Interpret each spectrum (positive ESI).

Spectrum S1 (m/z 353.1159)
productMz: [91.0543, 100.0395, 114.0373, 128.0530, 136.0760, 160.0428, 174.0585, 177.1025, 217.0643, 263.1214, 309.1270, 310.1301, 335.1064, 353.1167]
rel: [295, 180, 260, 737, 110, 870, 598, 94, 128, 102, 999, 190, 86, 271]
assignment: ["C7H7+ benzyl/tropylium", "C4H6NO2+", "C5H8NS+", "C6H10NS+", "C8H10NO+ (piece *NC(=O)Cc1ccccc1)", null, "C7H12NO2S+", "C10H13N2O+", "C8H13N2O3S+", "C14H19N2OS+", "C15H21N2O3S+", null, "C16H19N2O4S+", "precursor"]
-> Likely Benzylpenicilloic acid, CC1(C)SC(C(NC(=O)Cc2ccccc2)C(=O)O)NC1C(=O)O (C16H20N2O5S, [M+H]+). Estimated probability 0.70. Retention time: 4.3 min.
Chance of each structure for C16H20N2O5S [M+H]+: Benzylpenicilloic acid, CC1(C)SC(C(NC(=O)Cc2ccccc2)C(=O)O)NC1C(=O)O 70% | CC1(C)C(C(=O)O)N2C(=O)C(NC(=O)Cc3ccccc3)C2[SH]1O 7% | something else 23%

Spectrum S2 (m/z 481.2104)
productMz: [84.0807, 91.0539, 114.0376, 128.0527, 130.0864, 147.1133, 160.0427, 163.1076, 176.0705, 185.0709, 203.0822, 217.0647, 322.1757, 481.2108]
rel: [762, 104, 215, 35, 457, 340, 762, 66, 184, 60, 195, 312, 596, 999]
assignment: ["C5H10N+", "C7H7+ benzyl/tropylium", "C5H8NS+", "C6H10NS+", "C6H12NO2+ (piece *CCCCC(N)C(=O)O)", "C6H15N2O2+ (piece *NCCCCC(N)C(=O)O)", null, "C6H15N2O3+", "C10H10NO2+", null, "C11H11N2O2+", null, "C16H24N3O4+ (piece *C(NC(=O)Cc1ccccc1)C(=O)NCCCCC(N)C(=O)O)", "precursor"]
-> Likely penicilloyl polylysine, CC1(C)SC(C(NC(=O)Cc2ccccc2)C(=O)NCCCCC(N)C(=O)O)NC1C(=O)O (C22H32N4O6S, [M+H]+). Likely class: Carboxylic acids and derivatives. Estimated probability 0.75. Retention time: 4.3 min.
Chance of each structure for C22H32N4O6S [M+H]+: penicilloyl polylysine, CC1(C)SC(C(NC(=O)Cc2ccccc2)C(=O)NCCCCC(N)C(=O)O)NC1C(=O)O 75% | something else 25%

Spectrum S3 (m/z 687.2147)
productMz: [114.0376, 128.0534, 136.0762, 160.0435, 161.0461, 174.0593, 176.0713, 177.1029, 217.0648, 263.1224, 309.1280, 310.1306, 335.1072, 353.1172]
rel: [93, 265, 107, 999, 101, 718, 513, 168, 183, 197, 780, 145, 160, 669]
assignment: ["C5H8NS+", "C6H10NS+", "C8H10NO+", null, null, "C7H12NO2S+", "C10H10NO2+", "C10H13N2O+", null, "C14H19N2OS+", null, null, null, null]
-> Tentatively CC1(C)SC(C(NC(=O)Cc2ccccc2)C(=O)N2C(C(NC(=O)Cc3ccccc3)C(=O)O)SC(C)(C)C2C(=O)O)NC1C(=O)O or a related isomer (C32H38N4O9S2, [M+H]+). Estimated probability 0.50. Retention time: 4.3 min.
Chance of each structure for C32H38N4O9S2 [M+H]+: CC1(C)SC(C(NC(=O)Cc2ccccc2)C(=O)N2C(C(NC(=O)Cc3ccccc3)C(=O)O)SC(C)(C)C2C(=O)O)NC1C(=O)O 41% | something else 59%

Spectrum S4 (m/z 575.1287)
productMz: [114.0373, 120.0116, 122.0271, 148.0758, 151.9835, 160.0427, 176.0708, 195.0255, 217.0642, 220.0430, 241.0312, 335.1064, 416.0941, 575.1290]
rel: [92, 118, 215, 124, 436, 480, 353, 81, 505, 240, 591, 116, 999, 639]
assignment: ["C5H8NS+", "C3H6NO2S+", "C3H8NO2S+", "C9H10NO+", null, null, "C10H10NO2+", null, null, "C11H10NO2S+", null, null, null, "precursor"]
-> [M+H]+ of C22H30N4O8S3; probably CC1(C)SC(C(NC(=O)Cc2ccccc2)C(=O)NC(CSSCC(N)C(=O)O)C(=O)O)NC1C(=O)O or a near isomer. Likely class: Carboxylic acids and derivatives. Estimated probability 0.77. Retention time: 4.6 min.
Chance of each structure for C22H30N4O8S3 [M+H]+: CC1(C)SC(C(NC(=O)Cc2ccccc2)C(=O)NC(CSSCC(N)C(=O)O)C(=O)O)NC1C(=O)O 77% | something else 23%

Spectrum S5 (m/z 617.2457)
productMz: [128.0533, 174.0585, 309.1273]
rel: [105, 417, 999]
assignment: ["C6H10NS+", "C7H12NO2S+", null]
-> Composition C30H41N4O6S2+; not identified further. Likely class: Carboxylic acids and derivatives. Estimated probability 0.96. Retention time: 4.7 min.

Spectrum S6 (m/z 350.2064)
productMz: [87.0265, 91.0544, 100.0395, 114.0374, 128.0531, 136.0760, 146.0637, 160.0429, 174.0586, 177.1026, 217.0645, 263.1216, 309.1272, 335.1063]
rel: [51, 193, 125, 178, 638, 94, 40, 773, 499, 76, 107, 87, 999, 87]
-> Small ions: 136.0760 C8H10NO+, 100.0395 C4H6NO2+, 91.0544 C7H7+. Possible markers: 91.0544 (benzyl or tropylium). Retention time: 5.0 min.

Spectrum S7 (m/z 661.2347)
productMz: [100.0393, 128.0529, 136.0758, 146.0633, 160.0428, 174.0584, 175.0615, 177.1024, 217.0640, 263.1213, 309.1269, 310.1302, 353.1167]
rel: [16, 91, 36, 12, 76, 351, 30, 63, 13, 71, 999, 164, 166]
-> Ranked ion formulas (unconfirmed): C31H41N4O8S2+ 0.09. Retention time: 5.0 min.

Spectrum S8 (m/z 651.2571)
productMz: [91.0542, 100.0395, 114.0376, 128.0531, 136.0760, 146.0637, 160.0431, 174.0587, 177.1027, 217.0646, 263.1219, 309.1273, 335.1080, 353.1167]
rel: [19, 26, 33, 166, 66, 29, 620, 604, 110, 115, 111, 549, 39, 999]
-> Small ions: 136.0760 C8H10NO+. Ranked ion formulas (unconfirmed): C31H43N2O11S+ 0.29. Retention time: 5.1 min.

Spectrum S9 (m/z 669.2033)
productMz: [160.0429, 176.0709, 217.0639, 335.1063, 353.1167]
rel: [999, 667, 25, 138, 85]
assignment: [null, "C10H10NO2+", null, null, null]
-> Tentative composition C32H37N4O8S2+. Estimated probability 0.81. Retention time: 5.2 min.
Chance of each structure for C16H18N2O4S [2M+H]+: Penicillin G, CC1(C)SC2C(NC(=O)Cc3ccccc3)C(=O)N2C1C(=O)O 30% | something else 70%

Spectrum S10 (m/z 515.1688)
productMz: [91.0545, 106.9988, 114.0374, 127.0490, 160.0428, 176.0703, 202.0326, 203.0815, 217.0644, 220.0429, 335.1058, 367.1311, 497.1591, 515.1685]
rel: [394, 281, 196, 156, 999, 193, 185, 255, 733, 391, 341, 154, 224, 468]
assignment: ["C7H7+", null, "C5H8NS+", null, null, "C10H10NO2+", "C11H8NOS+", "C11H11N2O2+", null, "C11H10NO2S+", "C16H19N2O4S+", "C17H23N2O5S+", "C22H29N2O9S+", "precursor"]
-> Tentative composition C22H31N2O10S+. Estimated probability 0.64. Retention time: 5.3 min.

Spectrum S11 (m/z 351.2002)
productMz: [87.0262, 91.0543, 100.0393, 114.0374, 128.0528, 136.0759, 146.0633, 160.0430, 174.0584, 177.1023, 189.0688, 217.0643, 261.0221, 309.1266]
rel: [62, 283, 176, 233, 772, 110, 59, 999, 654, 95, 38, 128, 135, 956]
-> Small ions: 136.0759 C8H10NO+, 100.0393 C4H6NO2+, 91.0543 C7H7+. Possible markers: 91.0543 (benzyl or tropylium). Retention time: 5.5 min.

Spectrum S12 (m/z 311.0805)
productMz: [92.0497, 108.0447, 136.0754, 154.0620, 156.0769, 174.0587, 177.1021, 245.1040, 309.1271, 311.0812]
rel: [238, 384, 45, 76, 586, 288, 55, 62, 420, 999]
assignment: ["C6H6N+ (piece *c1ccc(N)cc1)", "C6H6NO+", "C8H10NO+", "C6H8N3O2+ (piece *Nc1cc(OC)nc(OC)n1)", "C6H10N3O2+ (piece *Nc1cc(OC)nc(OC)n1)", "C7H12NO2S+", "C10H13N2O+", "C12H13N4O2+", null, "precursor"]
-> Likely Sulfadimethoxine, COc1cc(NS(=O)(=O)c2ccc(N)cc2)nc(OC)n1 (C12H14N4O4S, [M+H]+). Likely class: Benzene and substituted derivatives. Estimated probability 0.83. Retention time: 5.6 min.
Chance of each structure for C12H14N4O4S [M+H]+: Sulfadimethoxine, COc1cc(NS(=O)(=O)c2ccc(N)cc2)nc(OC)n1 83% | sulphamoprine, COc1cc(OC)nc(NS(=O)(=O)c2ccc(N)cc2)n1 8% | Sulfadoxine, COc1ncnc(NS(=O)(=O)c2ccc(N)cc2)c1OC 6% | something else 3%

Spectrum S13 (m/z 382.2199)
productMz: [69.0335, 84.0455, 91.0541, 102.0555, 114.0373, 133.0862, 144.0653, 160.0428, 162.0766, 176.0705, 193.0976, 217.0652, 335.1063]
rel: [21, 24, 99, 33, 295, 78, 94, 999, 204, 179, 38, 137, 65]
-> Small ions: 144.0653 C6H10NO3+, 133.0862 C6H13O3+, 91.0541 C7H7+. Retention time: 5.6 min.

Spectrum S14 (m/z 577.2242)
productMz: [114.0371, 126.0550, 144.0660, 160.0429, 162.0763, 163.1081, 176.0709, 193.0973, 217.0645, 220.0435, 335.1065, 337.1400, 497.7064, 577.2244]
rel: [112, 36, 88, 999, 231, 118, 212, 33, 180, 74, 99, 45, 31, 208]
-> Small ions: 163.1081 C6H15N2O3+, 162.0763 C6H12NO4+, 144.0660 C6H10NO3+. Retention time: 5.6 min.

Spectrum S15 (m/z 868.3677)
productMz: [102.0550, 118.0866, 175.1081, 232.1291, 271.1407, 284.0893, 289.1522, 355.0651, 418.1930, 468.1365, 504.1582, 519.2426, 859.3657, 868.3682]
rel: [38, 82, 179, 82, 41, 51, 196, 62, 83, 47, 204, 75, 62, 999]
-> Small ions: 118.0866 C5H12NO2+, 102.0550 C4H8NO2+. Retention time: 5.7 min.

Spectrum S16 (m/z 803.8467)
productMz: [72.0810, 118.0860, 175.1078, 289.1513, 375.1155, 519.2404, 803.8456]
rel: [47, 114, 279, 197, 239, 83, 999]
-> Small ions: 118.0860 C5H12NO2+, 72.0810 C4H10N+. Retention time: 5.7 min.

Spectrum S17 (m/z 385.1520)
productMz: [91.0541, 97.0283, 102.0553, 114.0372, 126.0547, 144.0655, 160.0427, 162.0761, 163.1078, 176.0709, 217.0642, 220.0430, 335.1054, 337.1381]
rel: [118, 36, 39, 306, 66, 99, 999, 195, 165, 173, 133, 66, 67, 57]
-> Small ions: 163.1078 C6H15N2O3+, 144.0655 C6H10NO3+, 91.0541 C7H7+. Retention time: 5.7 min.

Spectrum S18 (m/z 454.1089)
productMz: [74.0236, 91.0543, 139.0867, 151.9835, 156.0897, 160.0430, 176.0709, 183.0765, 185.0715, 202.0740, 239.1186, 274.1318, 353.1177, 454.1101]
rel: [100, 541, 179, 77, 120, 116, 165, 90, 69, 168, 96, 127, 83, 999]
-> Ranked ion formulas (unconfirmed): C19H24N3O6S2+ 0.66. If right, neutral C19H23N3O6S2, [M+H]+. Assuming C19H24N3O6S2+: assigned ions: 353.1177 C16H21N2O5S+, 239.1186 C15H15N2O+, 185.0715 C11H9N2O+, 183.0765 C8H11N2O3+, 176.0709 C10H10NO2+, 151.9835 C3H6NO2S2+, 139.0867 C7H11N2O+, 91.0543 C7H7+, 74.0236 C2H4NO2+. Retention time: 5.8 min.

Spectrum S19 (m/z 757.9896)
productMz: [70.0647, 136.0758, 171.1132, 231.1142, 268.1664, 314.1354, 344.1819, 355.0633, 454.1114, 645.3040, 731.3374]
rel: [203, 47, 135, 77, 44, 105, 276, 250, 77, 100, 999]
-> Small ions: 171.1132 C8H15N2O2+, 70.0647 C4H8N+. Possible markers: 70.0647 (proline immonium). Retention time: 5.8 min.

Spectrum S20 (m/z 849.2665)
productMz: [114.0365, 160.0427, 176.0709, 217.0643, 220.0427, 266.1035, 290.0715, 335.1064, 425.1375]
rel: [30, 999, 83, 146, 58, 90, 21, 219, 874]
assignment: [null, null, "C10H10NO2+", null, "C11H10NO2S+", null, null, null, null]
-> Tentatively Furbucillin, CC(C)CC(OC(=O)c1ccco1)C(=O)NC1C(=O)N2C1SC(C)(C)C2C(=O)O or a related isomer (C19H24N2O7S, [2M+H]+). Another ion of the same compound would help confirm this. Estimated probability 0.59. Retention time: 6.6 min.

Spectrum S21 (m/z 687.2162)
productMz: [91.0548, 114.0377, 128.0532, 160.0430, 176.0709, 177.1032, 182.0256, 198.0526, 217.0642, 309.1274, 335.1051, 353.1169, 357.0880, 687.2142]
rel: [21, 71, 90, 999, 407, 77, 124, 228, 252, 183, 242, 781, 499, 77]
assignment: [null, "C5H8NS+", "C6H10NS+", null, "C10H10NO2+", "C10H13N2O+", "C6H6N4OS+•", null, null, null, null, null, null, "precursor"]
-> Tentatively CC1(C)SC(C(NC(=O)Cc2ccccc2)C(=O)N2C(C(NC(=O)Cc3ccccc3)C(=O)O)SC(C)(C)C2C(=O)O)NC1C(=O)O or a related isomer (C32H38N4O9S2, [M+H]+). This scan alone may not settle the call. Estimated probability 0.63. Retention time: 6.8 min.
Chance of each structure for C32H38N4O9S2 [M+H]+: CC1(C)SC(C(NC(=O)Cc2ccccc2)C(=O)N2C(C(NC(=O)Cc3ccccc3)C(=O)O)SC(C)(C)C2C(=O)O)NC1C(=O)O 63% | something else 37%

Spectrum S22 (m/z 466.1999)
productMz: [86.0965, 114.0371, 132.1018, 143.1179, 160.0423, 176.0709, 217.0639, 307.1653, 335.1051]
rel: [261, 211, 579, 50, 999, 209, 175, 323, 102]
assignment: ["C5H12N+", "C5H8NS+", "C6H14NO2+", "C7H15N2O+", null, "C10H10NO2+", "C8H13N2O3S+", "C16H23N2O4+", "C16H19N2O4S+"]
-> Ion C22H32N3O6S+, likely [M+H]+ of C22H31N3O6S; structure open. Likely class: Carboxylic acids and derivatives. Estimated probability 0.75. Retention time: 7.2 min.
Chance of each structure for C22H31N3O6S [M+H]+: CC(C)CC(NC(=O)C(NC(=O)Cc1ccccc1)C1NC(C(=O)O)C(C)(C)S1)C(=O)O (in silico) 11% | CC1(C)SC(C(NC(=O)Cc2ccccc2)C(=O)NCCCCCC(=O)O)NC1C(=O)O 4% | CCC(C)C(NC(=O)C(NC(=O)Cc1ccccc1)C1NC(C(=O)O)C(C)(C)S1)C(=O)O (in silico) 3% | something else 82%

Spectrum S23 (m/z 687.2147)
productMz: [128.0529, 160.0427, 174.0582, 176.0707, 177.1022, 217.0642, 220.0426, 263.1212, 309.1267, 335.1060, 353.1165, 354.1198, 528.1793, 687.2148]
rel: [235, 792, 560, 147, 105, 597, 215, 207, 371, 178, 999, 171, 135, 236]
assignment: ["C6H10NS+", null, "C7H12NO2S+", "C10H10NO2+", "C10H13N2O+", null, "C11H10NO2S+", "C14H19N2OS+", null, null, null, null, null, "precursor"]
-> Tentatively CC1(C)SC(C(NC(=O)Cc2ccccc2)C(=O)N2C(C(NC(=O)Cc3ccccc3)C(=O)O)SC(C)(C)C2C(=O)O)NC1C(=O)O or a related isomer (C32H38N4O9S2, [M+H]+). Estimated probability 0.50. Retention time: 8.3 min.
Chance of each structure for C32H38N4O9S2 [M+H]+: CC1(C)SC(C(NC(=O)Cc2ccccc2)C(=O)N2C(C(NC(=O)Cc3ccccc3)C(=O)O)SC(C)(C)C2C(=O)O)NC1C(=O)O 50% | something else 50%

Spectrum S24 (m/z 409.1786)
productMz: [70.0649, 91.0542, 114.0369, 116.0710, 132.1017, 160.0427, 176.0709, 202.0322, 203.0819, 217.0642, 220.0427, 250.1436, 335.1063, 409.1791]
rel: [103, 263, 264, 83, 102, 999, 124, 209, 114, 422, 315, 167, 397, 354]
assignment: ["C4H8N+", "C7H7+", "C5H8NS+", "C5H10NO2+", "C6H14NO2+", null, "C10H10NO2+", "C11H8NOS+", "C11H11N2O2+", null, "C11H10NO2S+", "C14H20NO3+", "C16H19N2O4S+", "precursor"]
-> Tentative composition C20H29N2O5S+. Estimated probability 0.54. Retention time: 9.0 min.
Chance of each structure for C20H28N2O5S [M+H]+: CCCCOC(=O)C(NC(=O)Cc1ccccc1)C1NC(C(=O)O)C(C)(C)S1 (in silico) 13% | something else 87%

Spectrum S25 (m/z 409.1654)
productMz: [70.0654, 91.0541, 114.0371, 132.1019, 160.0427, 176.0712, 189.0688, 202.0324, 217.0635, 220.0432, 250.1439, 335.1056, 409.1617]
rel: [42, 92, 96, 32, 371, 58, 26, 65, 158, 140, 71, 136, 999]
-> Small ions: 132.1019 C6H14NO2+, 91.0541 C7H7+, 70.0654 C4H8N+. Possible markers: 91.0541 (benzyl or tropylium). Retention time: 9.2 min.

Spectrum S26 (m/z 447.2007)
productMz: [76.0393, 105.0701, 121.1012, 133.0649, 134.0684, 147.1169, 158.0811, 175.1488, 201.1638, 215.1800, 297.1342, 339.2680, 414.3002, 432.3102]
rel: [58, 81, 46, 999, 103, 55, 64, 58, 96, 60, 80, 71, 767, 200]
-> Tentative composition C24H31O8+. Some main peaks are unassigned, so the spectrum may be mixed. Retention time: 9.3 min.

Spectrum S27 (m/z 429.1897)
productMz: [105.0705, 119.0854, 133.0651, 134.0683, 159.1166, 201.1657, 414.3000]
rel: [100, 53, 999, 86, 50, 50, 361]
assignment: ["C8H9+", "C9H11+", "C9H9O+", null, "C12H15+", null, null]
-> Tentative composition C24H29O7+. Estimated probability 0.88. Retention time: 9.4 min.

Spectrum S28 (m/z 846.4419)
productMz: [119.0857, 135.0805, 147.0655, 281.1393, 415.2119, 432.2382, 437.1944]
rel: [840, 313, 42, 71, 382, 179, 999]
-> Small ions: 135.0805 C9H11O+, 119.0857 C9H11+. Retention time: 10.2 min.

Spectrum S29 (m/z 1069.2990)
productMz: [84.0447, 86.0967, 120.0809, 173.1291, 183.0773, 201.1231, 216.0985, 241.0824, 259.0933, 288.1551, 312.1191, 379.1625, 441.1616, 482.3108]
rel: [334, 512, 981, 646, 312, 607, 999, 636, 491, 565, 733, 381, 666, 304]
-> Small ions: 120.0809 C8H10N+, 86.0967 C5H12N+, 84.0447 C4H6NO+. Possible markers: 120.0809 (phenylalanine immonium), 86.0967 (leucine or isoleucine immonium), 84.0447 (glutamate or glutamine fragment). Retention time: 10.4 min.

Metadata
Organism or sample type: Mus musculus
MS platform: impact II
Preparation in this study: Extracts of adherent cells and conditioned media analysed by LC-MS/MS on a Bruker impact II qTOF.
Sample metadata: time: 24 h post exposure; treatment: unexposed control; material: conditioned medium; strain: LA-4
Project: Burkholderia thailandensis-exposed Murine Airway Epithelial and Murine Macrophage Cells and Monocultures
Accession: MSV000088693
